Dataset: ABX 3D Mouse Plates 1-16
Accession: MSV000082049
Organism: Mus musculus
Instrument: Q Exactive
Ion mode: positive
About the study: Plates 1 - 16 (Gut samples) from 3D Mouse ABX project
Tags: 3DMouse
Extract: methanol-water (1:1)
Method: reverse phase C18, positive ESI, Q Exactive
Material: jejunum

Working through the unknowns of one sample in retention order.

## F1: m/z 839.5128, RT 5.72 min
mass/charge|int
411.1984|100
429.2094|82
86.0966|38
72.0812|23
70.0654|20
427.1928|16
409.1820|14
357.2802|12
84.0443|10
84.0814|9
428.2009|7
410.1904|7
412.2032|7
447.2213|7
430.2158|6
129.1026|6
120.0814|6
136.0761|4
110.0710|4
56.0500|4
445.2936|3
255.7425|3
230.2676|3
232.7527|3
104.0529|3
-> Small ions: 129.1026 C6H13N2O+, 120.0814 C8H10N+, 86.0966 C5H12N+, 84.0814 C5H10N+, 84.0443 C4H6NO+, 72.0812 C4H10N+, 70.0654 C4H8N+. Formula: undetermined. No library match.

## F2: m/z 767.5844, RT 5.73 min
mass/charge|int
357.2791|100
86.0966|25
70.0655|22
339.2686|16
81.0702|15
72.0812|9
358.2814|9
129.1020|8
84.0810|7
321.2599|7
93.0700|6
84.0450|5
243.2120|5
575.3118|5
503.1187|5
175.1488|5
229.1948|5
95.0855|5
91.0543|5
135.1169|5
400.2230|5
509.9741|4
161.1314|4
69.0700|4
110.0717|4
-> Small ions: 129.1020 C6H13N2O+, 93.0700 C7H9+, 86.0966 C5H12N+, 84.0810 C5H10N+, 84.0450 C4H6NO+, 81.0702 C6H9+, 72.0812 C4H10N+, 70.0655 C4H8N+. Formula: undetermined. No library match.

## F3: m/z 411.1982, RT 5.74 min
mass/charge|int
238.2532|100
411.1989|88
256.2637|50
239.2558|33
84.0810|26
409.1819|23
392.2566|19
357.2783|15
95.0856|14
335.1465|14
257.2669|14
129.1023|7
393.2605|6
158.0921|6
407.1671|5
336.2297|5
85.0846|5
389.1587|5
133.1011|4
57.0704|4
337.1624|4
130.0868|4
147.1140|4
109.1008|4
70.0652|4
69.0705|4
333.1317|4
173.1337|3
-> Small ions: 158.0921 C6H12N3O2+, 129.1023 C6H13N2O+, 95.0856 C7H11+, 84.0810 C5H10N+. Formula: undetermined. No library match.

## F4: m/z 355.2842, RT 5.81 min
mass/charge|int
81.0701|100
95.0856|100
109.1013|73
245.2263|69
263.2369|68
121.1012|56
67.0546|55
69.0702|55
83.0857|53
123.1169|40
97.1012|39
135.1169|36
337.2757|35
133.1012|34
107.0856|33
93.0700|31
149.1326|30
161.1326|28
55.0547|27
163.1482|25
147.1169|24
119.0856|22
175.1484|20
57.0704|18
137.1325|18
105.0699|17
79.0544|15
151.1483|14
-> Ion C21H39O4+, likely [M+H]+ of C21H38O4; structure open. (p = 0.97).
Assigned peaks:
263.2369 C18H31O+ (C3H8O3 lost)
245.2263 C18H29+
175.1484 C13H19+
163.1482 C12H19+
161.1326 C12H17+
151.1483 C11H19+
149.1326 C11H17+
147.1169 C11H15+
137.1325 C10H17+
135.1169 C10H15+
133.1012 C10H13+
123.1169 C9H15+
121.1012 C9H13+
119.0856 C9H11+
109.1013 C8H13+
107.0856 C8H11+
105.0699 C8H9+
97.1012 C7H13+
95.0856 C7H11+
93.0700 C7H9+
83.0857 C6H11+
81.0701 C6H9+
79.0544 C6H7+
69.0702 C5H9+
67.0546 C5H7+
57.0704 C4H9+
55.0547 C4H7+

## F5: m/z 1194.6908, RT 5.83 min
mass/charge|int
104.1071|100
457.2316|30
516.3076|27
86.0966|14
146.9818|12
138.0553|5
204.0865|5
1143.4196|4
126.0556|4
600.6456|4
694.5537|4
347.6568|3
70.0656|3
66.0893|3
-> Small ions: 104.1071 C5H14NO+, 86.0966 C5H12N+. Formula: undetermined. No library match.

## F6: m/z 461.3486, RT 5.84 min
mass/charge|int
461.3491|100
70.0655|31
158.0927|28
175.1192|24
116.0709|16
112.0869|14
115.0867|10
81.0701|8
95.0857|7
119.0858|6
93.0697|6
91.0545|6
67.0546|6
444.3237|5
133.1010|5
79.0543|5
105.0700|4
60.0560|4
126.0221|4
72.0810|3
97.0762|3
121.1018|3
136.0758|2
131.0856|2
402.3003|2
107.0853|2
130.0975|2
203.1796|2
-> Probably FA 20:4 amide of arginine, C26H44N4O3, as [M+H]+. (p = 0.79).
Assigned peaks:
461.3491 C26H45N4O3+ (precursor)
444.3237 C26H42N3O3+ (NH3 lost)
402.3003 C25H40NO3+ (CH5N3 lost)
203.1796 C15H23+
175.1192 C6H15N4O2+
158.0927 C6H12N3O2+
136.0758 C8H10NO+
133.1010 C10H13+
131.0856 C10H11+
130.0975 C5H12N3O+
121.1018 C9H13+
119.0858 C9H11+
116.0709 C5H10NO2+
115.0867 C5H11N2O+
112.0869 C5H10N3+
107.0853 C8H11+
105.0700 C8H9+
97.0762 C5H9N2+
95.0857 C7H11+
93.0697 C7H9+
91.0545 C7H7+
81.0701 C6H9+
79.0543 C6H7+
72.0810 C4H10N+
70.0655 C4H8N+
67.0546 C5H7+

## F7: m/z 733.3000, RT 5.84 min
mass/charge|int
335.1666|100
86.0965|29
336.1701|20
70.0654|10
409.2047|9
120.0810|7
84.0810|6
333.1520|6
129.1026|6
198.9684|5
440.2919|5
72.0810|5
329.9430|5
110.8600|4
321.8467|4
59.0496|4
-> Small ions: 129.1026 C6H13N2O+, 120.0810 C8H10N+, 86.0965 C5H12N+, 84.0810 C5H10N+, 70.0654 C4H8N+. Formula: undetermined. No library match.

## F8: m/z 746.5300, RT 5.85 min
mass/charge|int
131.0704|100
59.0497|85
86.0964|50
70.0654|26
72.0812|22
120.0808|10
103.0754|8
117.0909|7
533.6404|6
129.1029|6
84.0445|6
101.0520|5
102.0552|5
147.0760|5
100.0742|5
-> Best ion formula, uncertain: C36H76NO14+. (p = 0.78).
Assigned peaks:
131.0704 C6H11O3+
117.0909 C6H13O2+
103.0754 C5H11O2+
59.0497 C3H7O+

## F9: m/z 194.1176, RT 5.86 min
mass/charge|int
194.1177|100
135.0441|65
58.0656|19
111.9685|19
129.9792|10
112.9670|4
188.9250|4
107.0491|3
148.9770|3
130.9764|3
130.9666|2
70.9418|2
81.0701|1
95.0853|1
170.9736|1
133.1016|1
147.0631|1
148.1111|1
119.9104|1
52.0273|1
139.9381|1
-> Ion C11H16NO2+, likely [M]+ of C11H16NO2; structure open. (p = 0.73).
Structure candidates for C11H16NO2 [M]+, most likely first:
0.50 (4-carboxyphenyl)methyl-trimethylazanium, C[N+](C)(C)Cc1ccc(C(=O)O)cc1
0.50 something else
Assigned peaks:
194.1177 C11H16NO2+ (precursor)
135.0441 C8H7O2+ (C3H9N lost)
107.0491 C7H7O+ (C4H9NO lost)
58.0656 C3H8N+

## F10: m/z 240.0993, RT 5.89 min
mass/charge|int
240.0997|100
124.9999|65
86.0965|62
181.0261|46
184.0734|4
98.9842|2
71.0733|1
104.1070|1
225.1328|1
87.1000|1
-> [M]+ of C8H19NO5P; a weak lead is C[N+](C)(C)CCOP(=O)(O)OCCC=O or something close to it. Class: Organic phosphoric acids and derivatives. (p = 0.50).
Structure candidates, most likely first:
0.30 Glycero-3-phosphocholine, C[N+](C)(C)CCOP(=O)([O-])OCC(O)CO as [M+H-H2O]+
0.21 C[N+](C)(C)CCOP(=O)(O)OCCC=O as [M]+
0.06 C[N+](C)(C)CCOP(=O)([O-])OCC1CO1 as [M+H]+
0.06 2-oxopropyl 2-(trimethylazaniumyl)ethyl phosphate, CC(=O)COP(=O)([O-])OCC[N+](C)(C)C as [M]+
0.37 something else
Assigned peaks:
240.0997 C8H19NO5P+ (precursor)
184.0734 C5H15NO4P+ (C3H4O lost)
181.0261 C5H10O5P+ (C3H9N lost)
124.9999 C2H6O4P+
86.0965 C5H12N+

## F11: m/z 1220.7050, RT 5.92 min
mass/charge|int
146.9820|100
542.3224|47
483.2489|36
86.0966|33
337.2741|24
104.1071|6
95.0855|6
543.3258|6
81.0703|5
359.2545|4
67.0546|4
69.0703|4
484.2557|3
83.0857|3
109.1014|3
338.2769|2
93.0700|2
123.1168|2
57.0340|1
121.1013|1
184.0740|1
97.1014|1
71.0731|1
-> Small ions: 104.1071 C5H14NO+, 95.0855 C7H11+, 86.0966 C5H12N+, 81.0703 C6H9+. Formula: undetermined. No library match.

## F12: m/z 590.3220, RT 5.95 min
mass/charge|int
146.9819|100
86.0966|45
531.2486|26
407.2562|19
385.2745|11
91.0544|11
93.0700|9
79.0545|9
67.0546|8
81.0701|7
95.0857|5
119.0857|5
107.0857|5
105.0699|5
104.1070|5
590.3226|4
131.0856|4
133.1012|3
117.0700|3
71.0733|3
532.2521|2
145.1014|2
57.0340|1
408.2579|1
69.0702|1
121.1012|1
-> A weak lead: LPC 22:6, C30H50NO7P, [M+Na]+. (p = 0.60).
Assigned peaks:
590.3226 C30H50NNaO7P+ (precursor)
531.2486 C27H41NaO7P+ (C3H9N lost)
385.2745 C25H37O3+
146.9819 C2H5NaO4P+
131.0856 C10H11+
119.0857 C9H11+
107.0857 C8H11+
105.0699 C8H9+
104.1070 C5H14NO+
95.0857 C7H11+
93.0700 C7H9+
91.0544 C7H7+
86.0966 C5H12N+
81.0701 C6H9+
79.0545 C6H7+
67.0546 C5H7+

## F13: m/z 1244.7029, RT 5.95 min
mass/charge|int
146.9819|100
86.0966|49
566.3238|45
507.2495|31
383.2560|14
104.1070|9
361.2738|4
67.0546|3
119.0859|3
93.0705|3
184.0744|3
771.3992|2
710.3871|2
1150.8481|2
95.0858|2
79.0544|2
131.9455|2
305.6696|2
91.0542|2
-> Small ions: 104.1070 C5H14NO+, 86.0966 C5H12N+. Formula: undetermined. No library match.

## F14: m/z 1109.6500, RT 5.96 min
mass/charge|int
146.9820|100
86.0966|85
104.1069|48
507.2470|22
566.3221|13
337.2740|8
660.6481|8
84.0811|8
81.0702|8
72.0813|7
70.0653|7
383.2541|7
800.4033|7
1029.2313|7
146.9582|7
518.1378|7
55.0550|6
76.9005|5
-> Best ion formula, uncertain: C56H100N2NaO14P2+. Class: Glycerophospholipids. (p = 0.85).
Assigned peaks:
383.2541 C20H35N2O5+
146.9820 C2H5NaO4P+
146.9582 C2N2O4P+
104.1069 C5H14NO+
86.0966 C5H12N+
84.0811 C5H10N+
81.0702 C6H9+
72.0813 C4H10N+
70.0653 C4H8N+
55.0550 C4H7+

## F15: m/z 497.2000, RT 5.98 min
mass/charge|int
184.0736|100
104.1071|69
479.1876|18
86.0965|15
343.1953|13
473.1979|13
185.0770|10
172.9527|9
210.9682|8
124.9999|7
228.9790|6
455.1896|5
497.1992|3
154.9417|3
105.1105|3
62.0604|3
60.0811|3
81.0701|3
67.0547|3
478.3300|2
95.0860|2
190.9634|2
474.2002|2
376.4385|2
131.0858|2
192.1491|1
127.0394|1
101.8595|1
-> Small ions: 104.1071 C5H14NO+, 86.0965 C5H12N+. Formula: undetermined. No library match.

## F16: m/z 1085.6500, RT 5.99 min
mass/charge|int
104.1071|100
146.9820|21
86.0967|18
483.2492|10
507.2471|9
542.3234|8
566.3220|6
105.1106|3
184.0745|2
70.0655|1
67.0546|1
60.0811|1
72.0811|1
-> Best ion formula, uncertain: C54H100N2NaO14P2+. (p = 0.64).
Assigned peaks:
146.9820 C2H5NaO4P+
104.1071 C5H14NO+
86.0967 C5H12N+

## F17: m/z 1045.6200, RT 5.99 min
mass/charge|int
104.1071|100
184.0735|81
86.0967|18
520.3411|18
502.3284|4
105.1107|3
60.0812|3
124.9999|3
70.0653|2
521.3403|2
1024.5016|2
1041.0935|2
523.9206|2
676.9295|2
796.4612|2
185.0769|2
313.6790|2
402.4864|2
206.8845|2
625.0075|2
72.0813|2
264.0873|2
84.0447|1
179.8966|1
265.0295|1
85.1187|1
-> Small ions: 104.1071 C5H14NO+, 86.0967 C5H12N+. Formula: undetermined. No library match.

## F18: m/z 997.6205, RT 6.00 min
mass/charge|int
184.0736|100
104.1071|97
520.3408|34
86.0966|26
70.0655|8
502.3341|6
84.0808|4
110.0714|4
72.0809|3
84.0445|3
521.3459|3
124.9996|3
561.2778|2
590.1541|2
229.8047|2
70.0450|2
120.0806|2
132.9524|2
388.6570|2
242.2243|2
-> Small ions: 104.1071 C5H14NO+, 86.0966 C5H12N+, 70.0655 C4H8N+. Formula: undetermined. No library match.

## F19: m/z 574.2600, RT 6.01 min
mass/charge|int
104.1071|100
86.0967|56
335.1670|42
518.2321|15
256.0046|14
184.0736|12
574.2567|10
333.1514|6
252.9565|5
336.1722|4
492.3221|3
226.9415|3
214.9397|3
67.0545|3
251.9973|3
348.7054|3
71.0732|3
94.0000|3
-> Small ions: 104.1071 C5H14NO+, 86.0967 C5H12N+. Formula: undetermined. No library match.
